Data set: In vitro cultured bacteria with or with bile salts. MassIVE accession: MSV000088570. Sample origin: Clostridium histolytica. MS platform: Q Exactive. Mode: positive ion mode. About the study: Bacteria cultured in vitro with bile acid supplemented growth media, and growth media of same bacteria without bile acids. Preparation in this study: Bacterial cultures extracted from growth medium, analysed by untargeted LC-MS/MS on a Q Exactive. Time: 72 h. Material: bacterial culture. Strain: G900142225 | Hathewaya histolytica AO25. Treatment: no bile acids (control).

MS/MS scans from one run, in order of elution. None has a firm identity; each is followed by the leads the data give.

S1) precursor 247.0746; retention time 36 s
strong (>30%): 86.0965 [C5H12N+] 181.0609 [C8H9N2O3+ (loss of CH6OS)] 183.1131 [C9H15N2O2+ (loss of O2S)] 199.0718 [C8H11N2O4+ (loss of CH4S)] 201.1238
medium (5-30%): 70.0290 [C3H4NO+] 72.0811 [C4H10N+] 74.0239 [C2H4NO2+] 88.0393 [C3H6NO2+] 111.0554 [C5H7N2O+] 132.1021 [C6H14NO2+] 139.0505 [C6H7N2O2+] 153.0660 [C7H9N2O2+ (loss of C2H6O2S)] 155.1180 [C8H15N2O+ (loss of CO3S)] 182.0646 202.1274 229.0640 [C9H13N2O3S+ (loss of H2O)]
weak (<5%): 56.0499 61.0110 [C2H5S+] 69.0702 [C5H9+] 70.0654 84.0809 [C5H10N+] 87.0999 95.0492 120.0808 129.1024 136.0396 [C7H6NO2+] 136.0761 141.1023 [C7H13N2O+] 159.0589 166.0864 [C9H12NO2+ (loss of H3NO2S)] 184.0428 [C8H10NO2S+ (loss of CH5NO2)] 184.1167 200.0753 212.0916 247.0750 [precursor]
Interpretation: Ion C9H15N2O4S+, likely [M+H]+ of C9H14N2O4S; structure open. Estimated probability 0.83.
Structure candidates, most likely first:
- CSCCC1NC(=O)C(CC(=O)O)NC1=O as [M+H]+ (in silico) 0.15
- Asp-Met, CSCCC(NC(=O)C(N)CC(=O)O)C(=O)O as [M+H-H2O]+ 0.04
- something else 0.81

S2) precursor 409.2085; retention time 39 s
strong (>30%): 70.0654 [C4H8N+] 84.0809 [C5H10N+] 129.1024 [C6H13N2O+]
medium (5-30%): 70.0290 [C3H4NO+] 72.0811 [C4H10N+] 84.0444 [C4H6NO+] 86.0965 [C5H12N+] 110.0714 [C5H8N3+] 120.0810 [C8H10N+] 130.1057 147.1131 [C6H15N2O2+] 198.1240 [C9H16N3O2+] 209.0923 [C10H13N2O3+] 226.1187 [C10H16N3O3+] 244.1293 [C10H18N3O4+] 409.2083 [precursor]
weak (<5%): 56.0500 [C3H6N+] 66.9029 86.0600 97.8957 109.9605 126.0549 [C6H8NO2+] 140.0804 144.0660 154.9646 175.1453 184.0975 281.1125 [C13H17N2O5+] 399.3994
Interpretation: Likely Asp-Lys-Phe, NCCCCC(NC(=O)C(N)CC(=O)O)C(=O)NC(Cc1ccccc1)C(=O)O or a close isomer (C19H28N4O6, [M+H]+). Estimated probability 0.75.
Structure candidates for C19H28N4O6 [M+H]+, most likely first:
- Asp-Lys-Phe, NCCCCC(NC(=O)C(N)CC(=O)O)C(=O)NC(Cc1ccccc1)C(=O)O 0.75
- something else 0.25

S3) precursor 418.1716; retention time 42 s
strong (>30%): 110.0714 [C5H8N3+] 156.0767 [C6H10N3O2+] 164.0818 [C8H10N3O+] 225.0980 [C9H13N4O3+]
medium (5-30%): 70.0654 [C4H8N+] 84.0809 [C5H10N+] 86.0964 [C5H12N+] 122.0713 [C6H8N3+] 129.1024 [C6H13N2O+] 157.0801 207.0880 [C9H11N4O2+] 208.0719 [C9H10N3O3+] 235.0825 [C10H11N4O3+] 236.0663 [C10H10N3O4+] 253.0926 [C10H13N4O4+] 400.1614 [C19H22N5O5+ (loss of H2O)] 418.1721 [precursor]
weak (<5%): 70.0290 [C3H4NO+] 83.0604 91.8896 95.0603 111.0746 120.0809 127.0504 127.0865 145.0611 [C5H9N2O3+] 162.0662 165.0855 173.0555 [C6H9N2O4+] 190.0615 [C9H8N3O2+] 226.1017 271.1035 [C10H15N4O5+] 285.1331 288.0825 303.1454 [C15H19N4O3+] 401.1663
Interpretation: Tentatively NC(CC(=O)O)C(=O)NC(Cc1cnc[nH]1)C(=O)NC(Cc1ccccc1)C(=O)O or a related isomer (C19H23N5O6, [M+H]+). Estimated probability 0.52.
Structure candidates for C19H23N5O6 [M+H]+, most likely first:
- NC(CC(=O)O)C(=O)NC(Cc1cnc[nH]1)C(=O)NC(Cc1ccccc1)C(=O)O 0.26
- something else 0.74

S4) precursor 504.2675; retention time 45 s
strong (>30%): 84.0808 [C5H10N+] 86.0965 [C5H12N+] 129.1024 [C6H13N2O+]
medium (5-30%): 59.9701 60.9038 70.0654 [C4H8N+] 75.8754 77.9982 [C4NO+] 84.0445 [C4H6NO+] 91.0526 101.0708 [C4H9N2O+] 130.0501 [C5H8NO3+] 130.0653 [C9H8N+] 132.0814 [C9H10N+] 133.0612 [C4H9N2O3+] 147.1130 [C6H15N2O2+] 148.0604 [C5H10NO4+] 158.1071 159.0919 [C10H11N2+] 163.9018 170.0604 [C11H8NO+] 187.0718 [C7H11N2O4+] 240.1347 [C11H18N3O3+] 258.1091 [C10H16N3O5+] 260.1969 [C12H26N3O3+] 265.9101 267.7108 358.2693 [C18H36N3O4+] 456.9077
Interpretation: Tentative composition C21H38N5O9+. This ion alone may not settle the call. Estimated probability 0.60.

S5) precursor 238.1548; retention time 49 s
strong (>30%): 175.1232 [C11H15N2+ (loss of CH5NO2)] 192.1497 [C11H18N3+ (loss of CH2O2)] 193.1340 [C11H17N2O+ (loss of CH3NO)] 238.1549 [precursor]
medium (5-30%): 70.0290 [C3H4NO+] 70.0654 [C4H8N+] 72.0811 [C4H10N+] 84.0808 [C5H10N+] 86.0964 [C5H12N+] 89.0596 120.0810 [C8H10N+] 123.0916 [C7H11N2+] 129.1024 [C6H13N2O+] 130.0869 [C6H12NO2+] 133.0861 135.0918 [C8H11N2+] 147.0917 [C9H11N2+ (loss of C3H9NO2)] 148.1124 [C10H14N+ (loss of C2H6N2O2)] 163.1230 [C10H15N2+ (loss of C2H5NO2)] 176.1264 177.1389 [C11H17N2+ (loss of CH3NO2)] 185.9017 188.9254 193.9305 211.9410 212.2130 215.9115
weak (<5%): 68.9230 71.9105 81.0784 86.0503
Interpretation: Tentative composition C12H20N3O2+. Estimated probability 0.80.

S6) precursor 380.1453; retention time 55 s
strong (>30%): 86.0601 [C4H8NO+] 86.0965 [C5H12N+] 136.0760 [C8H10NO+] 182.0811 [C9H12NO3+] 199.0719 [C8H11N2O4+]
medium (5-30%): 54.9643 56.0500 [C3H6N+] 56.9603 65.0643 70.0654 [C4H8N+] 72.0811 [C4H10N+] 74.0603 [C3H8NO+] 84.0445 [C4H6NO+] 84.0809 [C5H10N+] 97.1016 [C7H13+] 110.0711 [C5H8N3+] 116.0710 [C5H10NO2+] 119.1148 120.0813 [C8H10N+] 125.0347 [C5H5N2O2+] 127.0869 [C6H11N2O+] 129.0661 [C5H9N2O2+] 129.1024 [C6H13N2O+] 132.1024 [C6H14NO2+] 156.0959 157.0606 [C6H9N2O3+] 165.0547 [C9H9O3+] 166.0596 170.1772 181.0610 [C8H9N2O3+] 261.0873 [C13H13N2O4+] 297.8293 304.1481 306.8600 325.7126
weak (<5%): 50.0518
Interpretation: Ion C17H22N3O7+, likely [M+H]+ of C17H21N3O7; structure open. Estimated probability 0.78.

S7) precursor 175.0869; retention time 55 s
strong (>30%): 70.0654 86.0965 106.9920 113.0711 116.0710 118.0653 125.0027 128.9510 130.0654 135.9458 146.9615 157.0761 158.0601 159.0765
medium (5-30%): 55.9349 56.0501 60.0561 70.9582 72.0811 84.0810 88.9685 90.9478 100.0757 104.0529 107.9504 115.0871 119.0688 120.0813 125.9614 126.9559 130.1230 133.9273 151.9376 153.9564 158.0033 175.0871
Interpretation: Ion C10H11N2O+, likely [M+H]+ of C10H10N2O; structure open. Some main peaks are unassigned, so the spectrum may be mixed.

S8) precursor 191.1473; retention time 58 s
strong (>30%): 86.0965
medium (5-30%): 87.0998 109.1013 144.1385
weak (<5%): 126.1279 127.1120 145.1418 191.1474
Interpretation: Ion C9H20NO3+, likely [M+H]+ of C9H19NO3; structure open. What was isolated is the M+1 isotope of that ion. Estimated probability 0.89.

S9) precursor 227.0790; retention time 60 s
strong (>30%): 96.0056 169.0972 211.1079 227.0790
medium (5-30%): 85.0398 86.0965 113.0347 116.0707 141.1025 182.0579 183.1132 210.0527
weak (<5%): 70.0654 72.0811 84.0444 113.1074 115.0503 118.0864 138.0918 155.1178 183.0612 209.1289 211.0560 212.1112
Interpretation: Composition C11H12N2NaO2+; not identified further. This ion alone may not settle the call.

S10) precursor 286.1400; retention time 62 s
strong (>30%): 70.0654 [C4H8N+] 211.1079 [C10H15N2O3+ (loss of C2H5NO2)]
medium (5-30%): 71.0688 84.0809 [C5H10N+] 85.0397 [C3H5N2O+] 86.0965 [C5H12N+] 113.0346 [C4H5N2O2+] 116.0707 [C5H10NO2+] 127.0868 [C6H11N2O+] 129.1024 [C6H13N2O+] 141.1025 [C7H13N2O+] 155.0817 [C7H11N2O2+] 169.0974 [C8H13N2O2+] 197.0926 [C9H13N2O3+ (loss of C3H7NO2)] 212.1110 225.1234 [C11H17N2O3+ (loss of CH3NO2)]
weak (<5%): 69.0702 72.0811 [C4H10N+] 84.0445 91.8887 110.0713 [C5H8N3+] 113.1075 [C6H13N2+] 166.0612 173.0922 187.9070 189.1235 197.1292 198.0964 286.1391 [precursor]
Interpretation: Ion C12H20N3O5+, likely [M+H]+ of C12H19N3O5; structure open. Estimated probability 0.75.

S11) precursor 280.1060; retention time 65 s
strong (>30%): 120.0809 [C8H10N+] 136.0621 162.0409 166.0863 [C9H12NO2+]
medium (5-30%): 70.0290 [C3H4NO+] 70.0654 [C4H8N+] 72.0810 [C4H10N+] 73.9868 [CNO3+] 74.0602 [C3H8NO+] 84.0808 [C5H10N+] 86.0965 [C5H12N+] 88.0394 [C3H6NO2+] 91.0543 [C7H7+] 91.8903 129.1024 [C6H13N2O+] 130.9948 131.0493 [C9H7O+] 149.0233 [C8H5O3+] 160.0792 163.0748 [C10H11O2+] 167.0895 175.0869 [C10H11N2O+] 193.8690 193.9585 200.0711 [C10H13KN2+•] 235.1078 246.0759 275.1577
Interpretation: Tentative composition C11H19KN3O3+. This ion alone may not settle the call. Estimated probability 0.68.

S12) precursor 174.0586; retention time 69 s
strong (>30%): 56.0500 [C3H6N+] 61.0111 [C2H5S+] 104.0529 [C4H10NS+ (loss of C3H2O2)]
medium (5-30%): 70.0654 [C4H8N+] 72.0811 [C4H10N+] 86.0965 [C5H12N+ (loss of C2O2S)] 98.0601 [C5H8NO+ (loss of C2H4OS)] 100.1120 106.9921 125.0027 128.1437 146.0638 [C6H12NOS+ (loss of CO)] 151.9376 158.0028
weak (<5%): 57.0533 60.0561 72.9281 84.0810 97.0077 111.1028 114.0916 [C6H12NO+ (loss of COS)] 116.0709 132.9034 133.9271 147.1112 159.0764
Interpretation: [M+H-H2O]+ of C7H13NO3S; best candidate, uncertain: N-acetyl-dl-methionine, CSCCC(NC(C)=O)C(=O)O. Likely class: Carboxylic acids and derivatives. Estimated probability 0.53.
Structure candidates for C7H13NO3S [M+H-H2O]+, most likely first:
- N-acetyl-dl-methionine, CSCCC(NC(C)=O)C(=O)O 0.53
- something else 0.47

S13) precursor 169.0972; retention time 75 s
strong (>30%): 70.0654 [C4H8N+ (loss of C4H5NO2)] 100.1120 152.0343 169.0972 [precursor]
medium (5-30%): 72.0447 [C3H6NO+ (loss of C5H7NO)] 72.0811 [C4H10N+ (loss of C4H3NO2)] 81.0699 [C6H9+ (loss of C2H4N2O2)] 83.0493 [C5H7O+ (loss of C3H6N2O)] 84.0446 [C4H6NO+ (loss of C4H7NO)] 86.0966 [C5H12N+ (loss of C3HNO2)] 88.9526 89.0710 [C3H9N2O+ (loss of C5H4O)] 98.0601 [C5H8NO+ (loss of C3H5NO)] 98.0965 [C6H12N+ (loss of C2HNO2)] 100.0242 109.0649 [C7H9O+ (loss of CH4N2O)] 111.0440 [C6H7O2+ (loss of C2H6N2)] 118.0350 124.0760 [C7H10NO+ (loss of CH3NO)] 124.0874 124.1123 125.1076 [C7H13N2+ (loss of CO2)] 126.0916 [C7H12NO+ (loss of HNCO)] 128.0195 128.0709 [C6H10NO2+ (loss of C2H3N)] 128.9711 129.9346 141.1023 [C7H13N2O+ (loss of CO)] 142.1467 146.0299 148.0275 151.0864 [C8H11N2O+ (loss of H2O)] 152.0707 [C8H10NO2+ (loss of NH3)] 153.0376
weak (<5%): 82.0652 [C5H8N+ (loss of C3H5NO2)] 147.0251
Interpretation: Composition C8H13N2O2+; not identified further. May be an in-source fragment. Estimated probability 0.93.

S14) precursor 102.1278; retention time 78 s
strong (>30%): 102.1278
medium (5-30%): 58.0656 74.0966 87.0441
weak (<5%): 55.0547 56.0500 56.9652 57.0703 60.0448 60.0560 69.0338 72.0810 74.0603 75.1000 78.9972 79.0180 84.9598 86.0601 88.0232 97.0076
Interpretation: [M+H]+ of C6H15N; best candidate, uncertain: Triethylamine, CCN(CC)CC.

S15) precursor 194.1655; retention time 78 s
strong (>30%): 177.1389 [C11H17N2+ (loss of NH3)]
medium (5-30%): 70.0654 [C4H8N+] 86.0965 [C5H12N+] 89.0597 131.9511 135.0442 142.9785 149.0599 149.9616 170.9142 170.9732 172.9526 172.9776 178.1417 188.9248 194.1657 [precursor]
weak (<5%): 58.0656 [C3H8N+] 83.9300 85.9456 90.9518 98.0600 120.0811 122.0838 126.9723 133.0865 135.0919 139.0869 141.9705 151.8826 152.0707 154.9418 189.9017
Interpretation: Tentative composition C11H20N3+. The call may need more than this one scan. Estimated probability 0.84.
